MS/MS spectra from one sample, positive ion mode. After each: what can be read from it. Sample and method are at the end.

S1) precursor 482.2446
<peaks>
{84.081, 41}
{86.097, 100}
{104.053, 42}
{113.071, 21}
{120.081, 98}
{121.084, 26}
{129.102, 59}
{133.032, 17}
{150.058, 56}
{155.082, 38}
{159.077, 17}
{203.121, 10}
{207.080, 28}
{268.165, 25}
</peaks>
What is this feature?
By mass alone: 159.077 C6H11N2O3+, 155.082 C7H11N2O2+, 113.071 C5H9N2O+, 86.097 C5H12N+, 84.081 C5H10N+. Commonly read as 86.097 (leucine or isoleucine immonium), 84.081 (lysine or pipecolate immonium), though other structures fit. Eluted at 5.0 min.

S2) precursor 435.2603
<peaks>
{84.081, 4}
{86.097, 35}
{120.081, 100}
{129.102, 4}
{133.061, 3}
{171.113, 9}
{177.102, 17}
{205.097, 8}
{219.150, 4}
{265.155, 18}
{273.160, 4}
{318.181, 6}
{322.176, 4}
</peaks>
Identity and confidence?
Best ion formula, uncertain: C22H35N4O5+. Another ion of the same compound would help confirm this. Eluted at 4.8 min.
Peak assignments: 84.081 C5H10N+; 86.097 C5H12N+; 171.113 C8H15N2O2+; 177.102 C10H13N2O+; 205.097 C11H13N2O2+; 265.155 C14H21N2O3+; 273.160 C16H21N2O2+; 318.181 C17H24N3O3+

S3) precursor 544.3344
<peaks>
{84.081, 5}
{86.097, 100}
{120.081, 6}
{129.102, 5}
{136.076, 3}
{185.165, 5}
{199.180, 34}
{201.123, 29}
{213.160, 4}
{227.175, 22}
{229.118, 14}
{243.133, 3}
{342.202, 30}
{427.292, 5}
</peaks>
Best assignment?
Ion C25H46N5O8+, likely [M+H]+ of C25H45N5O8; structure open. Eluted at 4.7 min.
Peak assignments: 84.081 C5H10N+; 86.097 C5H12N+; 185.165 C10H21N2O+; 199.180 C11H23N2O+; 201.123 C9H17N2O3+; 213.160 C11H21N2O2+; 227.175 C12H23N2O2+; 229.118 C10H17N2O4+; 342.202 C16H28N3O5+; 427.292 C21H39N4O5+

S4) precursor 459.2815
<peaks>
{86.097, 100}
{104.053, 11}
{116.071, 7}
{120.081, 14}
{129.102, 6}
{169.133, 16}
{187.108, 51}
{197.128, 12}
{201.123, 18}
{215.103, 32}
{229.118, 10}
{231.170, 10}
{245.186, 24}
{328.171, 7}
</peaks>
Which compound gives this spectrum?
Tentatively CCC(C)C(N)C(=O)NC(CC(C)C)C(=O)NC(CC(=O)O)C(=O)NC(C(=O)O)C(C)C or a related isomer (C21H38N4O7, [M+H]+). Class: Polypeptides. Eluted at 4.7 min.
Peak assignments: 86.097 C5H12N+; 116.071 C5H10NO2+; 169.133 C9H17N2O+; 187.108 C8H15N2O3+; 197.128 C10H17N2O2+; 201.123 C9H17N2O3+; 215.103 C9H15N2O4+; 229.118 C10H17N2O4+; 231.170 C11H23N2O3+; 245.186 C12H25N2O3+

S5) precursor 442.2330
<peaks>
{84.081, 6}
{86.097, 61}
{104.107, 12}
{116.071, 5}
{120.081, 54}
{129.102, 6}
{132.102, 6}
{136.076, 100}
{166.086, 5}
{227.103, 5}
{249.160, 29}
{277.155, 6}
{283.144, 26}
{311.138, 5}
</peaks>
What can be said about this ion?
Ion C24H32N3O5+, likely [M+H]+ of C24H31N3O5; structure open. Eluted at 5.1 min.
Peak assignments: 84.081 C5H10N+; 86.097 C5H12N+; 104.107 C5H14NO+; 116.071 C5H10NO2+; 132.102 C6H14NO2+; 136.076 C8H10NO+; 166.086 C9H12NO2+; 227.103 C10H15N2O4+; 249.160 C14H21N2O2+; 277.155 C15H21N2O3+; 283.144 C17H19N2O2+
Possible structures for C24H31N3O5 [M+H]+ (probability): Tyr-Leu-Phe, CC(C)CC(NC(=O)C(N)Cc1ccc(O)cc1)C(=O)NC(Cc1ccccc1)C(=O)O: 6%; Tyr-Phe-Leu, CC(C)CC(NC(=O)C(Cc1ccccc1)NC(=O)C(N)Cc1ccc(O)cc1)C(=O)O: 5%; Tyr-Phe-Ile, CCC(C)C(NC(=O)C(Cc1ccccc1)NC(=O)C(N)Cc1ccc(O)cc1)C(=O)O: 4%; none of these: 85%

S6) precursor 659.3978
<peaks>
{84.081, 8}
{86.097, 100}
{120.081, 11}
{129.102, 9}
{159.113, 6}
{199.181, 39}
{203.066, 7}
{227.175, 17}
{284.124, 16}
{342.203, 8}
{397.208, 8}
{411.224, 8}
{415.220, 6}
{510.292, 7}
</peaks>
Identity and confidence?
By mass alone: 159.113 C7H15N2O2+, 86.097 C5H12N+, 84.081 C5H10N+. Commonly read as 86.097 (leucine or isoleucine immonium), though other structures fit. Eluted at 5.1 min.

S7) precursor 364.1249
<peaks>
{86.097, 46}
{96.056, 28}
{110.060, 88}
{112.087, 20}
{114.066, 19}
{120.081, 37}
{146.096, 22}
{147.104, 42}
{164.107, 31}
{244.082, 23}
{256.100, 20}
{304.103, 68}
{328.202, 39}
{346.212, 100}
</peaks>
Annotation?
By mass alone: 164.107 C10H14NO+, 146.096 C10H12N+, 114.066 C4H8N3O+, 112.087 C5H10N3+, 110.060 C6H8NO+, 96.056 C4H6N3+, 86.097 C5H12N+. Commonly read as 86.097 (leucine or isoleucine immonium), though other structures fit. Eluted at 5.0 min.

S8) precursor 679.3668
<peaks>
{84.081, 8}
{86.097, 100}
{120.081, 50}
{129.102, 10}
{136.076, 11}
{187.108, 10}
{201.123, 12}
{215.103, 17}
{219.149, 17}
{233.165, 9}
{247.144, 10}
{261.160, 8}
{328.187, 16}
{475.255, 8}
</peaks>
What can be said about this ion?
By mass alone: 136.076 C8H10NO+, 86.097 C5H12N+, 84.081 C5H10N+. Commonly read as 86.097 (leucine or isoleucine immonium), though other structures fit. Eluted at 4.9 min.

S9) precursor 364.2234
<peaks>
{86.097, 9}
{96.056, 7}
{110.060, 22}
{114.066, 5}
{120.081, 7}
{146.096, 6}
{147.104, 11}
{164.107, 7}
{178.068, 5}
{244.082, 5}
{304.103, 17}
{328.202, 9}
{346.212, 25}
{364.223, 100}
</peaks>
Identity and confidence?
Ion C19H30N3O4+, likely [M+H]+ of C19H29N3O4; structure open. This scan alone may not settle the call. Eluted at 4.9 min.
Peak assignments: 86.097 C5H12N+; 96.056 C4H6N3+; 110.060 C6H8NO+; 114.066 C4H8N3O+; 146.096 C10H12N+; 147.104 C10H13N+•; 164.107 C10H14NO+; 328.202 C19H26N3O2+ (loss of 2 H2O); 346.212 C19H28N3O3+ (loss of H2O); 364.223 C19H30N3O4+ (precursor)

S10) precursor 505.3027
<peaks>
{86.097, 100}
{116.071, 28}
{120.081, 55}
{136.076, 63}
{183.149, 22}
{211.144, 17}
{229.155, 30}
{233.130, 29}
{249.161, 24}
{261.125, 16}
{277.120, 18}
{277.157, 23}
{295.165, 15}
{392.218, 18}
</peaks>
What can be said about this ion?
By mass alone: 136.076 C8H10NO+, 116.071 C5H10NO2+, 86.097 C5H12N+. Commonly read as 136.076 (tyrosine immonium), 86.097 (leucine or isoleucine immonium), though other structures fit. Eluted at 5.1 min.

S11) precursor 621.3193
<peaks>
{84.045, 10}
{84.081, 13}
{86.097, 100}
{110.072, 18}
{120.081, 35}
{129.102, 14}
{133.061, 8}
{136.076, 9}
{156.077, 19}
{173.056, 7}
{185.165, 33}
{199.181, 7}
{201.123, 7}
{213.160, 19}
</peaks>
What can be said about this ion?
By mass alone: 173.056 C6H9N2O4+, 156.077 C6H10N3O2+, 136.076 C8H10NO+, 110.072 C5H8N3+, 86.097 C5H12N+, 84.081 C5H10N+, 84.045 C4H6NO+. Commonly read as 110.072 (histidine immonium), 86.097 (leucine or isoleucine immonium), though other structures fit. Eluted at 4.8 min.

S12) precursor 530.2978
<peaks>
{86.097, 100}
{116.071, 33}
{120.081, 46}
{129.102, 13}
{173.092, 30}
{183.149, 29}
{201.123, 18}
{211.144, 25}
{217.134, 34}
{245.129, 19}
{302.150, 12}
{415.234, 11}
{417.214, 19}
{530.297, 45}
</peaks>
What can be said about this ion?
Best ion formula, uncertain: C27H40N5O6+. This spectrum alone may not be enough to confirm it. Eluted at 4.9 min.
Peak assignments: 86.097 C5H12N+; 116.071 C5H10NO2+; 173.092 C7H13N2O3+; 183.149 C10H19N2O+; 201.123 C9H17N2O3+; 211.144 C11H19N2O2+; 217.134 C13H17N2O+; 245.129 C14H17N2O2+; 302.150 C16H20N3O3+; 415.234 C22H31N4O4+; 417.214 C21H29N4O5+; 530.297 C27H40N5O6+ (precursor)

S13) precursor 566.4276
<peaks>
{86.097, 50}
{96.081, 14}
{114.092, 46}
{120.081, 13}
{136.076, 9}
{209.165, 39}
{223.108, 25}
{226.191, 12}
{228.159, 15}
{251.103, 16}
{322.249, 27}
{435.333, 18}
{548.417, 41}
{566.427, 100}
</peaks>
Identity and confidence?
Tentatively O=C1CCCCCNC(=O)CCCCCNC(=O)CCCCCNC(=O)CCCCCNC(=O)CCCCCN1 (C30H55N5O5, [M+H]+). This scan alone may not settle the call. Eluted at 4.8 min.
Peak assignments: 86.097 C5H12N+; 96.081 C6H10N+; 114.092 C6H12NO+; 136.076 C8H10NO+; 209.165 C12H21N2O+; 223.108 C11H15N2O3+; 226.191 C12H24N3O+; 228.159 C12H22NO3+; 251.103 C12H15N2O4+; 322.249 C18H32N3O2+; 435.333 C24H43N4O3+; 548.417 C30H54N5O4+ (loss of H2O); 566.427 C30H56N5O5+ (precursor)
Possible structures for C30H55N5O5 [M+H]+ (probability): O=C1CCCCCNC(=O)CCCCCNC(=O)CCCCCNC(=O)CCCCCNC(=O)CCCCCN1: 53%; none of these: 47%

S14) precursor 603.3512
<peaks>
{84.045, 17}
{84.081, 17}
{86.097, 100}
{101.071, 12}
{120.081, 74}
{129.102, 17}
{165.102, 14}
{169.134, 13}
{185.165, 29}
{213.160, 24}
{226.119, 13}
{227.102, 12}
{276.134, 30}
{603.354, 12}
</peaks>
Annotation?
By mass alone: 169.134 C9H17N2O+, 165.102 C9H13N2O+, 101.071 C4H9N2O+, 86.097 C5H12N+, 84.081 C5H10N+, 84.045 C4H6NO+. Commonly read as 86.097 (leucine or isoleucine immonium), 84.081 (lysine or pipecolate immonium), 84.045 (glutamate or glutamine fragment), though other structures fit. Eluted at 4.8 min.

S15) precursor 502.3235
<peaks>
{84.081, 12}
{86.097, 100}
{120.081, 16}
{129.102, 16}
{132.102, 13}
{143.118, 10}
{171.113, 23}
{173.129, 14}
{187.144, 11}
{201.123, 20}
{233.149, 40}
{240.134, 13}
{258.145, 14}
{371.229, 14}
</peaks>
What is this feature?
Ion C23H44N5O7+, likely [M+H]+ of C23H43N5O7; structure open. Eluted at 4.7 min.
Peak assignments: 84.081 C5H10N+; 86.097 C5H12N+; 132.102 C6H14NO2+; 143.118 C7H15N2O+; 171.113 C8H15N2O2+; 173.129 C8H17N2O2+; 187.144 C9H19N2O2+; 201.123 C9H17N2O3+; 233.149 C10H21N2O4+; 240.134 C11H18N3O3+; 258.145 C11H20N3O4+; 371.229 C17H31N4O5+

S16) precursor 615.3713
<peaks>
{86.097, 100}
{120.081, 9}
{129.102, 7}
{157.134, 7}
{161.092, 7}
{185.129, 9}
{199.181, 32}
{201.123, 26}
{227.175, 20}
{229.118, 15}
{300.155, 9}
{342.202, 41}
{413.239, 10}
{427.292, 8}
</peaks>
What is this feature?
By mass alone: 161.092 C6H13N2O3+, 157.134 C8H17N2O+, 86.097 C5H12N+. Commonly read as 86.097 (leucine or isoleucine immonium), though other structures fit. Ranked ion formulas (unconfirmed): C28H51N6O9+ 0.13. Eluted at 4.8 min.

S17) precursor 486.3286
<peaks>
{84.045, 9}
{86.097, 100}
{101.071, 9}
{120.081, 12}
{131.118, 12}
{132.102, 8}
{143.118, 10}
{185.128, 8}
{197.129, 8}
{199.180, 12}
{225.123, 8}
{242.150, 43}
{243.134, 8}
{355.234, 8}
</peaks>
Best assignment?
Ion C23H44N5O6+, likely [M+H]+ of C23H43N5O6; structure open. Eluted at 5.0 min.
Peak assignments: 84.045 C4H6NO+; 86.097 C5H12N+; 101.071 C4H9N2O+; 131.118 C6H15N2O+; 132.102 C6H14NO2+; 143.118 C7H15N2O+; 185.128 C9H17N2O2+; 197.129 C10H17N2O2+; 199.180 C11H23N2O+; 225.123 C11H17N2O3+; 242.150 C11H20N3O3+; 243.134 C11H19N2O4+; 355.234 C17H31N4O4+

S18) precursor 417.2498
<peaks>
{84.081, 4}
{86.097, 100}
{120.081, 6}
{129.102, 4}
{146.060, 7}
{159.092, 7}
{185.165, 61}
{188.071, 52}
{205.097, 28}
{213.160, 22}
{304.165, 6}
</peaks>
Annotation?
Tentatively CCC(C)C(N)C(=O)NC(C(=O)NC(Cc1c[nH]c2ccccc12)C(=O)O)C(C)C or a related isomer (C22H32N4O4, [M+H]+). Class: Polypeptides. Eluted at 4.9 min.
Peak assignments: 86.097 C5H12N+; 146.060 C9H8NO+; 159.092 C10H11N2+; 185.165 C10H21N2O+; 188.071 C11H10NO2+; 205.097 C11H13N2O2+; 213.160 C11H21N2O2+; 304.165 C16H22N3O3+
Possible structures for C22H32N4O4 [M+H]+ (probability): CCC(C)C(N)C(=O)NC(C(=O)NC(Cc1c[nH]c2ccccc12)C(=O)O)C(C)C: 15%; CCC(C)C(NC(=O)C(N)C(C)C)C(=O)NC(Cc1c[nH]c2ccccc12)C(=O)O: 8%; CC(C)CC(N)C(=O)NC(C(=O)NC(Cc1c[nH]c2ccccc12)C(=O)O)C(C)C: 8%; none of these: 69%

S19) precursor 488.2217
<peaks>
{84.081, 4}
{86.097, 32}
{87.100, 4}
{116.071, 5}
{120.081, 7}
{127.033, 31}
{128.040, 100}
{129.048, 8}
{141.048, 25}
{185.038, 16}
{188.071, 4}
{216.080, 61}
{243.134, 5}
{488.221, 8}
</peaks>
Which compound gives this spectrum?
By mass alone: 116.071 C5H10NO2+, 86.097 C5H12N+. Commonly read as 86.097 (leucine or isoleucine immonium), though other structures fit. Eluted at 5.1 min.

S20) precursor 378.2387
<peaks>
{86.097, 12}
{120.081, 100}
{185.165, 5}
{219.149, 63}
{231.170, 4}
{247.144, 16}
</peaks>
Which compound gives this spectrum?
Tentatively Phe-Leu-Val, CC(C)CC(NC(=O)C(N)Cc1ccccc1)C(=O)NC(C(=O)O)C(C)C or a related isomer (C20H31N3O4, [M+H]+). Eluted at 5.0 min.
Peak assignments: 86.097 C5H12N+; 185.165 C10H21N2O+; 219.149 C13H19N2O+; 247.144 C14H19N2O2+

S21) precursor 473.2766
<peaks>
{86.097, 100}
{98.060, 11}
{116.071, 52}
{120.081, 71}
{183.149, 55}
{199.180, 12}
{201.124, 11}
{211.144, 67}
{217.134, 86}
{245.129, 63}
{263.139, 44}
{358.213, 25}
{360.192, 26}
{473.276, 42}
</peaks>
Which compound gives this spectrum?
By mass alone: 116.071 C5H10NO2+, 98.060 C5H8NO+, 86.097 C5H12N+. Commonly read as 86.097 (leucine or isoleucine immonium), though other structures fit. Eluted at 5.0 min.

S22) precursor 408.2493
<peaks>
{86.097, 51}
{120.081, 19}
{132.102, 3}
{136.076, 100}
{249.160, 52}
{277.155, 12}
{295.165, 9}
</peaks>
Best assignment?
Tentatively Tyr-Leu-Ile, CCC(C)C(NC(=O)C(CC(C)C)NC(=O)C(N)Cc1ccc(O)cc1)C(=O)O or a related isomer (C21H33N3O5, [M+H]+). Eluted at 4.7 min.
Peak assignments: 86.097 C5H12N+; 136.076 C8H10NO+; 249.160 C14H21N2O2+; 277.155 C15H21N2O3+; 295.165 C15H23N2O4+
Possible structures for C21H33N3O5 [M+H]+ (probability): Tyr-Leu-Leu, CC(C)CC(NC(=O)C(CC(C)C)NC(=O)C(N)Cc1ccc(O)cc1)C(=O)O: 4%; Tyr-Leu-Ile, CCC(C)C(NC(=O)C(CC(C)C)NC(=O)C(N)Cc1ccc(O)cc1)C(=O)O: 4%; Neurotensin 11-13, CCC(C)C(NC(=O)C(N)Cc1ccc(O)cc1)C(=O)NC(CC(C)C)C(=O)O: 3%; Leu-Tyr-Ile, CCC(C)C(NC(=O)C(Cc1ccc(O)cc1)NC(=O)C(N)CC(C)C)C(=O)O: 3%; none of these: 86%

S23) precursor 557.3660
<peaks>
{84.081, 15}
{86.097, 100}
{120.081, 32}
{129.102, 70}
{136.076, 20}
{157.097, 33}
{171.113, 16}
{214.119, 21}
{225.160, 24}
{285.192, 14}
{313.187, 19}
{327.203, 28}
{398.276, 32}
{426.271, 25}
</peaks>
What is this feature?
By mass alone: 171.113 C8H15N2O2+, 157.097 C7H13N2O2+, 136.076 C8H10NO+, 86.097 C5H12N+, 84.081 C5H10N+. Commonly read as 136.076 (tyrosine immonium), 86.097 (leucine or isoleucine immonium), though other structures fit. Eluted at 5.1 min.

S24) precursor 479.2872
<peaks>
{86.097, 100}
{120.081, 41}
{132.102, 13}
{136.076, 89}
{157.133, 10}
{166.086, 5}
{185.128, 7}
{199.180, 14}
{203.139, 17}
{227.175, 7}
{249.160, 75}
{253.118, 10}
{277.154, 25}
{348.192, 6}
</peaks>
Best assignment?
By mass alone: 157.133 C8H17N2O+, 136.076 C8H10NO+, 132.102 C6H14NO2+, 86.097 C5H12N+. Commonly read as 136.076 (tyrosine immonium), 86.097 (leucine or isoleucine immonium), though other structures fit. Eluted at 4.7 min.

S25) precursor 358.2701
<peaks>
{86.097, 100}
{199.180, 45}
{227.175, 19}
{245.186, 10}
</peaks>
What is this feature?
Ion C18H36N3O4+, likely [M+H]+ of C18H35N3O4; structure open. Eluted at 4.8 min.
Peak assignments: 86.097 C5H12N+; 199.180 C11H23N2O+; 227.175 C12H23N2O2+; 245.186 C12H25N2O3+
Possible structures for C18H35N3O4 [M+H]+ (probability): Leu-leu-leu, CC(C)CC(N)C(=O)NC(CC(C)C)C(=O)NC(CC(C)C)C(=O)O: 15%; Ile-Ile-Ile, CCC(C)C(N)C(=O)NC(C(=O)NC(C(=O)O)C(C)CC)C(C)CC: 4%; none of these: 81%

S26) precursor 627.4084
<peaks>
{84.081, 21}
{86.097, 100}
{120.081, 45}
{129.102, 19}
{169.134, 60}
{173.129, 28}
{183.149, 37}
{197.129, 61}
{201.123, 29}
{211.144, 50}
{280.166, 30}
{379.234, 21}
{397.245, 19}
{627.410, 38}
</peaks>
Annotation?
By mass alone: 173.129 C8H17N2O2+, 169.134 C9H17N2O+, 86.097 C5H12N+, 84.081 C5H10N+. Commonly read as 86.097 (leucine or isoleucine immonium), 84.081 (lysine or pipecolate immonium), though other structures fit. Eluted at 4.8 min.

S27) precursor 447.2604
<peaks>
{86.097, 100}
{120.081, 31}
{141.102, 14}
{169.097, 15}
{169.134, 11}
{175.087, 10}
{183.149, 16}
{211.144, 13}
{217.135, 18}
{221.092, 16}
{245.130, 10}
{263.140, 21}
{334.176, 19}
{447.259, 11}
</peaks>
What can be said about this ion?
Ion C23H35N4O5+, likely [M+H]+ of C23H34N4O5; structure open. Class: Polypeptides. This scan alone may not settle the call. Eluted at 4.6 min.
Peak assignments: 86.097 C5H12N+; 141.102 C7H13N2O+; 169.097 C8H13N2O2+; 169.134 C9H17N2O+; 175.087 C10H11N2O+; 183.149 C10H19N2O+; 211.144 C11H19N2O2+; 217.135 C13H17N2O+; 221.092 C11H13N2O3+; 245.130 C14H17N2O2+; 263.140 C14H19N2O3+; 334.176 C17H24N3O4+; 447.259 C23H35N4O5+ (precursor)

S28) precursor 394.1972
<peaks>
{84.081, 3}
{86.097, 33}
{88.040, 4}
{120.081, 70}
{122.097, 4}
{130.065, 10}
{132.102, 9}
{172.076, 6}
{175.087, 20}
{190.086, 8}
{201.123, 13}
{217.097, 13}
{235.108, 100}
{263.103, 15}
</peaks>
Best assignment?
Ion C19H28N3O6+, likely [M+H]+ of C19H27N3O6; structure open. Class: Polypeptides. Eluted at 4.7 min.
Peak assignments: 86.097 C5H12N+; 122.097 C8H12N+; 130.065 C9H8N+; 132.102 C6H14NO2+; 172.076 C11H10NO+; 175.087 C10H11N2O+; 190.086 C11H12NO2+; 201.123 C9H17N2O3+; 217.097 C12H13N2O2+; 235.108 C12H15N2O3+; 263.103 C13H15N2O4+
Possible structures for C19H27N3O6 [M+H]+ (probability): Asp-Phe-Leu, CC(C)CC(NC(=O)C(Cc1ccccc1)NC(=O)C(N)CC(=O)O)C(=O)O: 30%; Asp-Phe-Ile, CCC(C)C(NC(=O)C(Cc1ccccc1)NC(=O)C(N)CC(=O)O)C(=O)O: 18%; none of these: 52%

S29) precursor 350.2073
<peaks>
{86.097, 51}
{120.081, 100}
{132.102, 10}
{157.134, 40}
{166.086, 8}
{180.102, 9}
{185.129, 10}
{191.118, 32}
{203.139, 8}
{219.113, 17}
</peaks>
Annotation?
Tentatively Ala-Phe-Ile, CCC(C)C(NC(=O)C(Cc1ccccc1)NC(=O)C(C)N)C(=O)O or a related isomer (C18H27N3O4, [M+H]+). Eluted at 4.7 min.
Peak assignments: 86.097 C5H12N+; 132.102 C6H14NO2+; 157.134 C8H17N2O+; 166.086 C9H12NO2+; 180.102 C10H14NO2+; 185.129 C9H17N2O2+; 191.118 C11H15N2O+; 203.139 C9H19N2O3+; 219.113 C12H15N2O2+
Possible structures for C18H27N3O4 [M+H]+ (probability): Ala-Phe-Leu, CC(C)CC(NC(=O)C(Cc1ccccc1)NC(=O)C(C)N)C(=O)O: 16%; Ala-Phe-Ile, CCC(C)C(NC(=O)C(Cc1ccccc1)NC(=O)C(C)N)C(=O)O: 12%; none of these: 72%

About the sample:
Study organism: Lingulodinium
MS platform: Q Exactive
Preparation in this study: PPL solid-phase extraction of seawater DOM and sea spray aerosol samples; untargeted LC-MS/MS on a Q Exactive in positive mode.
Setting: coastal pier, red tide bloom
Method: positive mode
Material: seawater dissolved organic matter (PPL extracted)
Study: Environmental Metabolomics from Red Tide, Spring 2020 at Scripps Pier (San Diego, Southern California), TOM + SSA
